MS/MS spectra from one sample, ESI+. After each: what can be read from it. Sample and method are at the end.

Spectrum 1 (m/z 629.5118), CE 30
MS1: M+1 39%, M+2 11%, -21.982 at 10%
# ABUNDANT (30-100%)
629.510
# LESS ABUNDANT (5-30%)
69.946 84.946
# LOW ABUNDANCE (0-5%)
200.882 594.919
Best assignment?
Ion formula C38H70NaO5+; adduct and structure open. Another ion of the same compound would help confirm this. Retention 16.8 min.

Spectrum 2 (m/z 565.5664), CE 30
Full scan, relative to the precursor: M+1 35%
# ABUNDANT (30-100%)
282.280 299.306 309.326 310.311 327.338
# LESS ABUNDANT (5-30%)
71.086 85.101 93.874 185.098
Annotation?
[M+H]+ of C36H72N2O2; probably N-[2-(hexadecanoylamino)ethyl]octadecanamide, CCCCCCCCCCCCCCCCCC(=O)NCCNC(=O)CCCCCCCCCCCCCCC or a near isomer. Retention 16.8 min.

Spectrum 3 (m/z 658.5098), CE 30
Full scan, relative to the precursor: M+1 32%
# ABUNDANT (30-100%)
89.059 [C4H9O2+] 133.085 [C6H13O3+] 177.113 [C8H17O4+]
# LESS ABUNDANT (5-30%)
130.109 150.129 187.822 253.104
What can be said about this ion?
Ion C33H72NO11+, likely [M+NH4]+ of C33H68O11; structure open. Class: Organooxygen compounds. Confidence 0.82. Retention 16.7 min.
Possible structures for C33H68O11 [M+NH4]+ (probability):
  0.22 C13-Alcohol-10-ethoxylate, CCCCCCCCCCCCCOCCOCCOCCOCCOCCOCCOCCOCCOCCOCCO
  0.78 something else

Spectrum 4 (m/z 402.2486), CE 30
# ABUNDANT (30-100%)
88.112 [C5H14N+] 102.128 [C6H16N+] 166.147 188.034 [C10H6NO3+]
What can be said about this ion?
Best ion formula, uncertain: C20H36NO7+. Another ion of the same compound would help confirm this. Confidence 0.63. The spectrum may be mixed. Retention 16.8 min.

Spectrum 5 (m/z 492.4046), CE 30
# ABUNDANT (30-100%)
59.060 102.128 [C6H16N+]
# LESS ABUNDANT (5-30%)
88.113 [C5H14N+] 110.140 262.233 267.852 272.091
What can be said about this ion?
Best ion formula, uncertain: C30H54NO4+. This scan alone may not settle the call. Confidence 0.82. The spectrum may be mixed. Retention 16.8 min.

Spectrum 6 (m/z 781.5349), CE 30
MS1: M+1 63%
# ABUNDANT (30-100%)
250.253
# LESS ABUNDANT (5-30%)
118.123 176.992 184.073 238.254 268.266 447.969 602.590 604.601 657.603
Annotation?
Ion formula C42H79NaO9P+; adduct and structure open. Another ion of the same compound would help confirm this. Much of the strong signal is not assigned to this ion. Retention 16.8 min.

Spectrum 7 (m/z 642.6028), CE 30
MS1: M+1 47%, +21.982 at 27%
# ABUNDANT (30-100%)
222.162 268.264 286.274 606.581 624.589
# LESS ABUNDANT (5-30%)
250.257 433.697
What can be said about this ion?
Ion formula C39H80NO5+; adduct and structure open. Retention 16.8 min.

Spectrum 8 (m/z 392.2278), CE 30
# ABUNDANT (30-100%)
149.023 [C8H5O3+] 150.026
# LESS ABUNDANT (5-30%)
57.070 [C4H9+] 71.085 [C5H11+] 88.112 113.059 [C6H9O2+] 167.034 [C8H7O4+] 168.038
# LOW ABUNDANCE (0-5%)
58.073 97.065 [C6H9O+]
Annotation?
Best ion formula, uncertain: C18H34NO8+. This spectrum alone may not be enough to confirm it. Confidence 0.73. The spectrum may be mixed. Retention 16.8 min.

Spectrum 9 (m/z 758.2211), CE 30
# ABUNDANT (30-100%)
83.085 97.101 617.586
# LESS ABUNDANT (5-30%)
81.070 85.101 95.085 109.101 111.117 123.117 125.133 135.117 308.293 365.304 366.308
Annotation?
Reads as siloxane background ion. This scan alone may not settle the call. Confidence 0.93. The spectrum may be mixed. Retention 16.7 min.

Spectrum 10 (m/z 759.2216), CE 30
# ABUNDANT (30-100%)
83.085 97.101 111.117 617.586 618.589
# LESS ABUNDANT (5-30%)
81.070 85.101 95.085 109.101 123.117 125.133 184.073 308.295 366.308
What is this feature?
Reads as siloxane background ion. This scan alone may not settle the call. Confidence 0.93. The spectrum may be mixed. Retention 16.7 min.

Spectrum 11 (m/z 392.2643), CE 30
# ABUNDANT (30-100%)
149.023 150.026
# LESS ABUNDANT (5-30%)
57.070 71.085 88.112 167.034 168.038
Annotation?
Low-mass fragments fit 88.112 C5H14N+, 71.085 C5H11+, 57.070 C4H9+. The spectrum may be mixed. Retention 16.8 min.

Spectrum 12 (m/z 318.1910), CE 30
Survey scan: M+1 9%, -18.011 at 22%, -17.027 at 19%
# ABUNDANT (30-100%)
67.098 84.041 99.044 [C5H7O2+] 113.060 [C6H9O2+]
Best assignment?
Ion formula C15H28NO6+; adduct and structure open. This scan alone may not settle the call. Confidence 0.92. Retention 16.8 min.

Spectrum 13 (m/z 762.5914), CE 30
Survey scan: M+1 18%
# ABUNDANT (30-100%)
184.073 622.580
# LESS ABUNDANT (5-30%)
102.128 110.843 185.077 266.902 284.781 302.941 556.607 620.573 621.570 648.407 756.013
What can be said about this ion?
Best ion formula, uncertain: C42H83NO8P+. The selected precursor is its M+2 isotope peak. Confidence 0.79. Retention 16.8 min.

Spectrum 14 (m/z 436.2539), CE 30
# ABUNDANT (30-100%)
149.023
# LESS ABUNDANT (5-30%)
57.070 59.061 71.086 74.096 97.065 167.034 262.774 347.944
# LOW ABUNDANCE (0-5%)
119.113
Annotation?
Low-mass fragments fit 97.065 C6H9O+, 74.096 C4H12N+, 71.086 C5H11+, 59.061 C2H7N2+, 57.070 C4H9+. The spectrum may be mixed. Retention 16.7 min.

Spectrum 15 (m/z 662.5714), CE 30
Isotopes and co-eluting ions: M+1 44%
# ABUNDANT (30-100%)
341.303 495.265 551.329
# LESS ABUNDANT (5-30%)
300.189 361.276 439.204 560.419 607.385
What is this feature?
Ion formula C41H76NO5+; adduct and structure open. Much of the strong signal is not assigned to this ion. Retention 16.8 min.

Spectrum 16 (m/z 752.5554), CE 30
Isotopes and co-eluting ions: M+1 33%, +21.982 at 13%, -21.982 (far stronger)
# ABUNDANT (30-100%)
88.112 [C5H14N+] 120.966 164.008 [C2H8NNaO4P+] 709.514 [C39H75NaO7P+] 752.557 [C41H80NNaO7P+ (precursor)]
# LESS ABUNDANT (5-30%)
78.972 119.978 307.301 335.934 379.077 434.248 466.426 [C29H56NO3+] 611.740 666.455
Best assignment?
Best ion formula, uncertain: C41H80NNaO7P+. Class: Glycerophospholipids. Confidence 0.68. Retention 16.7 min.

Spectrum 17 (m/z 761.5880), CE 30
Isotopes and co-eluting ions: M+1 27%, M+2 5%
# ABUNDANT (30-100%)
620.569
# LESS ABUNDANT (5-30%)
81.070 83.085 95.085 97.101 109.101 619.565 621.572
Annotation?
Ion formula C42H83NO8P+; adduct and structure open. The selected precursor is its M+1 isotope peak. Retention 16.7 min.

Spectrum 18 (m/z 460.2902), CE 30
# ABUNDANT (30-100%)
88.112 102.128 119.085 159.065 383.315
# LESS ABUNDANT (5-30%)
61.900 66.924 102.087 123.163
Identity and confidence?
Low-mass fragments fit 159.065 C7H11O4+, 119.085 C9H11+, 88.112 C5H14N+. The spectrum may be mixed. Retention 16.7 min.

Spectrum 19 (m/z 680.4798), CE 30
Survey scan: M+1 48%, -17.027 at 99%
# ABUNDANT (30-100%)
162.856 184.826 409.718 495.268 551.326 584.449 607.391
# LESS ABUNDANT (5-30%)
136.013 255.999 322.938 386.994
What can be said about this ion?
Best ion formula, uncertain: C42H67NO4P+. This scan alone may not settle the call. Retention 16.8 min.

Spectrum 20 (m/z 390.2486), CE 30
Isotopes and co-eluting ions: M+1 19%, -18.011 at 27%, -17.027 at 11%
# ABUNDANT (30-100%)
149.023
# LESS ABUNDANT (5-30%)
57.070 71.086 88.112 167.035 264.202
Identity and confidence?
Low-mass fragments fit 88.112 C5H14N+, 71.086 C5H11+, 57.070 C4H9+. Retention 16.8 min.

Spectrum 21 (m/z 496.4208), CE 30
# ABUNDANT (30-100%)
89.060 133.086 283.175 [C12H27O7+]
# LESS ABUNDANT (5-30%)
59.060 147.924 200.252 244.761 474.323
Annotation?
Ion C26H58NO7+, likely [M+NH4]+ of C26H54O7; structure open. This scan alone may not settle the call. Confidence 0.90. The spectrum may be mixed. Retention 16.8 min.
Possible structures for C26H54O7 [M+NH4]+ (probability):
  0.34 3,6,9,12,15,18-Hexaoxadotriacontan-1-ol, CCCCCCCCCCCCCCOCCOCCOCCOCCOCCOCCO
  0.66 something else

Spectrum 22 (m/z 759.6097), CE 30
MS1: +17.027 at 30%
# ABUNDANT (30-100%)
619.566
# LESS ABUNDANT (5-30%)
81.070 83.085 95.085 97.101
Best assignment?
Best ion formula, uncertain: C43H85NO7P+. The selected precursor is its M+1 isotope peak. Confidence 0.59. Retention 16.8 min.

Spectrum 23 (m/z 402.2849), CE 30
# ABUNDANT (30-100%)
88.112 [C5H14N+]
# LESS ABUNDANT (5-30%)
53.931 59.060 70.892 102.127 [C6H16N+] 187.181
What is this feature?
Ion formula C21H40NO6+; adduct and structure open. This scan alone may not settle the call. Confidence 0.93. The spectrum may be mixed. Retention 16.7 min.

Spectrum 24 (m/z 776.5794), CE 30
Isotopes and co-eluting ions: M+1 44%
# ABUNDANT (30-100%)
184.073 [C5H15NO4P+] 605.551 [C39H73O4+]
# LESS ABUNDANT (5-30%)
86.096 [C5H12N+] 95.855 167.979 185.077 228.824 239.231 250.256 606.554 617.609 623.504 [C41H67O4+] 635.617
Best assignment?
Probably PS O-36:1, C42H82NO9P, as [M+H]+. This scan alone may not settle the call. Confidence 0.89. Retention 16.8 min.

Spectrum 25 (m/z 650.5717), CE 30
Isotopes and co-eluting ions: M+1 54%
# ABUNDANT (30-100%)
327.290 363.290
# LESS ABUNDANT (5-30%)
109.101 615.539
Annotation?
Ion formula C40H76NO5+; adduct and structure open. Retention 16.8 min.

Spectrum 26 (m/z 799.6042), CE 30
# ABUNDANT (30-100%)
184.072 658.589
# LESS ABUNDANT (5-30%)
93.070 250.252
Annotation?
Ion formula C45H85NO8P+; adduct and structure open. Class: Glycerophospholipids. The selected precursor is its M+1 isotope peak. Confidence 0.96. The spectrum may be mixed. Retention 16.7 min.

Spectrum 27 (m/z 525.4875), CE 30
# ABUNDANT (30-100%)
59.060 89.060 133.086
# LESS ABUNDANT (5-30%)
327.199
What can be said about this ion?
Best ion formula, uncertain: C33H65O4+. This scan alone may not settle the call. Confidence 0.88. The spectrum may be mixed. Retention 16.7 min.

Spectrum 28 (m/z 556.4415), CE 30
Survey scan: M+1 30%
# ABUNDANT (30-100%)
89.060 [C4H9O2+] 133.086 [C6H13O3+]
# LESS ABUNDANT (5-30%)
101.124 158.068 259.292
What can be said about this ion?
Ion C28H62NO9+, likely [M+NH4]+ of C28H58O9; structure open. Class: Organooxygen compounds. Confidence 0.74. Retention 16.8 min.
Possible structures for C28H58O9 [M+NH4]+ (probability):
  0.30 Octaethylene glycol monododecyl ether, CCCCCCCCCCCCOCCOCCOCCOCCOCCOCCOCCOCCO
  0.06 CCCCCCOCCOCCOCCOCCOCCOCCOCCOCCOCCCCCC
  0.05 CCCCCCCOCCOCCOCCOCCOCCOCCOCCOCCOCCCCC
  0.59 something else

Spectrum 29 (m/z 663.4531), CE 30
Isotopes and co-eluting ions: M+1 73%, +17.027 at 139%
# ABUNDANT (30-100%)
495.266 [C30H40O4P+] 551.328 [C34H48O4P+]
# LESS ABUNDANT (5-30%)
341.304 439.203 [C26H32O4P+] 495.358 [C29H52O4P+] 607.389 [C38H56O4P+] 663.462
# LOW ABUNDANCE (0-5%)
496.268 552.329
Best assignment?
Likely Tris(2,4-di-tert-butylphenyl)phosphate, CC(C)(C)c1ccc(OP(=O)(Oc2ccc(C(C)(C)C)cc2C(C)(C)C)Oc2ccc(C(C)(C)C)cc2C(C)(C)C)c(C(C)(C)C)c1 (C42H63O4P, [M+H]+). Class: Organic phosphoric acids and derivatives. Confidence 0.82. Retention 16.8 min.
Possible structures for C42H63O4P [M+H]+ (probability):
  0.82 Tris(2,4-di-tert-butylphenyl)phosphate, CC(C)(C)c1ccc(OP(=O)(Oc2ccc(C(C)(C)C)cc2C(C)(C)C)Oc2ccc(C(C)(C)C)cc2C(C)(C)C)c(C(C)(C)C)c1
  0.18 something else

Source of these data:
Species: Caenorhabditis elegans
Instrument: Thermo Orbitrap ID-X Tribrid
Time: day 1 adult
Medium: NGM plates with OP50, 51 mM NaCl
Material: whole worms (day 1 adults)
Genotype: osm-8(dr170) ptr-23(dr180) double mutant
Method: positive mode lipidomics, C18
Sample: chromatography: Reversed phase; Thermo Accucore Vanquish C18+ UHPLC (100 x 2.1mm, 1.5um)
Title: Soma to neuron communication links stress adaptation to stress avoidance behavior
